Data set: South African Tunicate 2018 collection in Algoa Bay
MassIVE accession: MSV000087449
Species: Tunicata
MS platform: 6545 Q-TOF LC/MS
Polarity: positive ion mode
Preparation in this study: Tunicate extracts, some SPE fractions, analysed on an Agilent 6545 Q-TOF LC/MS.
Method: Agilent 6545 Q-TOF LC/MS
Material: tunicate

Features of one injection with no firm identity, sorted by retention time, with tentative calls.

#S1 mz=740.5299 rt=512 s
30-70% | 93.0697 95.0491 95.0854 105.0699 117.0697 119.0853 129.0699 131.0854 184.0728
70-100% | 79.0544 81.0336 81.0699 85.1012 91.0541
Small ions: 131.0854 C10H11+, 129.0699 C10H9+, 119.0853 C9H11+, 117.0697 C9H9+, 105.0699 C8H9+, 95.0854 C7H11+, 93.0697 C7H9+, 91.0541 C7H7+, 85.1012 C6H13+, 81.0699 C6H9+, 79.0544 C6H7+. Ranked ion formulas (unconfirmed): C41H74NO10+ (100% of fragment height). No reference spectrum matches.

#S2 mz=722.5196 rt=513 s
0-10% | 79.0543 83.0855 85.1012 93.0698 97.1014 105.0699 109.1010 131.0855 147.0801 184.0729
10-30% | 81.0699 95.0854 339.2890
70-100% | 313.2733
Small ions: 131.0855 C10H11+, 109.1010 C8H13+, 105.0699 C8H9+, 97.1014 C7H13+, 95.0854 C7H11+, 93.0698 C7H9+, 85.1012 C6H13+, 83.0855 C6H11+, 81.0699 C6H9+, 79.0543 C6H7+. Ranked ion formulas (unconfirmed): C41H72NO9+ (100% of fragment height). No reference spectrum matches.

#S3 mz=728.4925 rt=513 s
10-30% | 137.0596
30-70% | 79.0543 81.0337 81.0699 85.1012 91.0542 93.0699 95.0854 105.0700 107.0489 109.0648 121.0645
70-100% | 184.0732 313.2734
Small ions: 105.0700 C8H9+, 95.0854 C7H11+, 93.0699 C7H9+, 91.0542 C7H7+, 85.1012 C6H13+, 81.0699 C6H9+, 81.0337 C5H5O+, 79.0543 C6H7+. No confident formula. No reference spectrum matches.

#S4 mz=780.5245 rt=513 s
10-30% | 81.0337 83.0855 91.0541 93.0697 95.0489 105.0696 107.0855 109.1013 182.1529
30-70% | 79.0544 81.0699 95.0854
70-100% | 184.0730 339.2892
Small ions: 109.1013 C8H13+, 107.0855 C8H11+, 105.0696 C8H9+, 95.0854 C7H11+, 93.0697 C7H9+, 91.0541 C7H7+, 83.0855 C6H11+, 81.0699 C6H9+, 81.0337 C5H5O+, 79.0544 C6H7+. No confident formula. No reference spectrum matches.

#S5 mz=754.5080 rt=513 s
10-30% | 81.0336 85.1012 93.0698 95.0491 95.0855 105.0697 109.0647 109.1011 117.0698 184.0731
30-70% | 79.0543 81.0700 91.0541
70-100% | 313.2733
Small ions: 117.0698 C9H9+, 109.1011 C8H13+, 105.0697 C8H9+, 95.0855 C7H11+, 93.0698 C7H9+, 91.0541 C7H7+, 85.1012 C6H13+, 81.0700 C6H9+, 79.0543 C6H7+. Ranked ion formulas (unconfirmed): C41H72NO11+ (100% of fragment height). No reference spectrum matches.

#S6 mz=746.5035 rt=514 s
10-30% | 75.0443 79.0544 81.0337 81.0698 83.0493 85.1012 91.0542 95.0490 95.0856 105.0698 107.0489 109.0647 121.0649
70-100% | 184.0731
Small ions: 105.0698 C8H9+, 95.0856 C7H11+, 91.0542 C7H7+, 85.1012 C6H13+, 81.0698 C6H9+, 81.0337 C5H5O+, 79.0544 C6H7+, 75.0443 C3H7O2+. No confident formula. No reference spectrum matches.

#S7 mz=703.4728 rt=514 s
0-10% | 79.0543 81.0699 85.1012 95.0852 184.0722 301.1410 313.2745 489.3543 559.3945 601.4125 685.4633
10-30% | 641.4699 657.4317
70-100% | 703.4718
Precursor loses H2O to 685.4633, C2H6O to 657.4317. Small ions: 95.0852 C7H11+, 85.1012 C6H13+, 81.0699 C6H9+, 79.0543 C6H7+. No confident formula. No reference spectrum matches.

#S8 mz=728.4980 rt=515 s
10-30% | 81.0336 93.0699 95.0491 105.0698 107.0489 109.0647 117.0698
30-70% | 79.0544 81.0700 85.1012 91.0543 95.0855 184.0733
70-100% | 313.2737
Small ions: 117.0698 C9H9+, 105.0698 C8H9+, 95.0855 C7H11+, 93.0699 C7H9+, 91.0543 C7H7+, 85.1012 C6H13+, 81.0700 C6H9+, 79.0544 C6H7+. Ranked ion formulas (unconfirmed): C43H71NO6P+ (100% of fragment height). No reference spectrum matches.

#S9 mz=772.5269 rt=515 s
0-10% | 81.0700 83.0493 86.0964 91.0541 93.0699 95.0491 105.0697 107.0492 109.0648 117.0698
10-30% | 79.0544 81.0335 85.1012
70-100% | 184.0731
Ion formula probably C45H75NO7P+. Class: Glycerophospholipids. Confidence 0.59.
Annotated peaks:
  m/z 117.0698 C9H9+
  m/z 109.0648 C7H9O+
  m/z 107.0492 C7H7O+
  m/z 105.0697 C8H9+
  m/z 95.0491 C6H7O+
  m/z 93.0699 C7H9+
  m/z 91.0541 C7H7+
  m/z 86.0964 C5H12N+
  m/z 85.1012 C6H13+
  m/z 83.0493 C5H7O+
  m/z 81.0700 C6H9+
  m/z 81.0335 C5H5O+
  m/z 79.0544 C6H7+

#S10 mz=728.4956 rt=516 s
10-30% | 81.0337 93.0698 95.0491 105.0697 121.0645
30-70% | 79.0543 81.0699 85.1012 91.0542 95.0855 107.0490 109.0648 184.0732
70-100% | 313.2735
Small ions: 105.0697 C8H9+, 95.0855 C7H11+, 93.0698 C7H9+, 91.0542 C7H7+, 85.1012 C6H13+, 81.0699 C6H9+, 81.0337 C5H5O+, 79.0543 C6H7+. No confident formula. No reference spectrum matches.

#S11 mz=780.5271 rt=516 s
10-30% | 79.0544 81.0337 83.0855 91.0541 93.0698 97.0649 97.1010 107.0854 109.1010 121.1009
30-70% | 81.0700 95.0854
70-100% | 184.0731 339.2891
Small ions: 121.1009 C9H13+, 109.1010 C8H13+, 107.0854 C8H11+, 97.1010 C7H13+, 95.0854 C7H11+, 93.0698 C7H9+, 91.0541 C7H7+, 83.0855 C6H11+, 81.0700 C6H9+, 79.0544 C6H7+. No confident formula. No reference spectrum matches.

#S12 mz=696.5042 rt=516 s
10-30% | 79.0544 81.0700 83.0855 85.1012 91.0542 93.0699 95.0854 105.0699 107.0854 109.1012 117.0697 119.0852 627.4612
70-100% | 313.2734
Small ions: 119.0852 C9H11+, 117.0697 C9H9+, 109.1012 C8H13+, 107.0854 C8H11+, 105.0699 C8H9+, 95.0854 C7H11+, 93.0699 C7H9+, 91.0542 C7H7+, 85.1012 C6H13+, 83.0855 C6H11+, 81.0700 C6H9+, 79.0544 C6H7+. Ranked ion formulas (unconfirmed): C39H70NO9+ (100% of fragment height). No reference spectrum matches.

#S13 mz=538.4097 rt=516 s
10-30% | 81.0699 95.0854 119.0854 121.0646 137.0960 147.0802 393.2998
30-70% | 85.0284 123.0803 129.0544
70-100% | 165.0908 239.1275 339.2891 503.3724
Ion formula probably C31H56NO6+. Confidence 0.85.
Annotated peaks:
  m/z 503.3724 C31H51O5+ (loss of H2O + NH3)
  m/z 393.2998 C24H41O4+
  m/z 339.2891 C21H39O3+
  m/z 239.1275 C13H19O4+
  m/z 165.0908 C10H13O2+
  m/z 147.0802 C10H11O+
  m/z 137.0960 C9H13O+
  m/z 129.0544 C6H9O3+
  m/z 123.0803 C8H11O+
  m/z 121.0646 C8H9O+
  m/z 119.0854 C9H11+
  m/z 95.0854 C7H11+
  m/z 85.0284 C4H5O2+
  m/z 81.0699 C6H9+

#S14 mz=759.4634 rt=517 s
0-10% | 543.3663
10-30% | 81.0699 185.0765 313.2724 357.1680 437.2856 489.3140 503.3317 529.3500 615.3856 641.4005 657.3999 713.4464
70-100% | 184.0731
Small ions: 81.0699 C6H9+. No confident formula. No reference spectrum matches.

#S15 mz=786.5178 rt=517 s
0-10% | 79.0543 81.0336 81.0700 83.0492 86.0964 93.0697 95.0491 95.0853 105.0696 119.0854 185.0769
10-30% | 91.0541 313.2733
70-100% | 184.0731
Small ions: 119.0854 C9H11+, 105.0696 C8H9+, 95.0853 C7H11+, 93.0697 C7H9+, 91.0541 C7H7+, 86.0964 C5H12N+, 81.0700 C6H9+, 79.0543 C6H7+. No confident formula. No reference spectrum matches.
